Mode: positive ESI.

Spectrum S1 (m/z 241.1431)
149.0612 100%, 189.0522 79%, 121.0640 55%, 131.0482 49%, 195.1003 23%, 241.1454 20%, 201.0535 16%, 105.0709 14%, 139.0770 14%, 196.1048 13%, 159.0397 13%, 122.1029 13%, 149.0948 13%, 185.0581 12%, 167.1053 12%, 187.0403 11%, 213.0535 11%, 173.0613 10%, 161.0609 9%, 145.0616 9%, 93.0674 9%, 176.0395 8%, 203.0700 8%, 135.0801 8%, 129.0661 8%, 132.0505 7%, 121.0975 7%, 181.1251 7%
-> Best ion formula, uncertain: C13H21O4+. This scan alone may not settle the call. Much of the strong signal is not assigned to this ion. RT = 347 s

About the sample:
Sample origin: Citrus sinensis
Mass spectrometer: maXis 4G
Preparation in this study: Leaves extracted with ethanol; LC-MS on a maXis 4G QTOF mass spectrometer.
Method: maXis 4G LC-MS
Extract: ethanol
Material: leaf
Title: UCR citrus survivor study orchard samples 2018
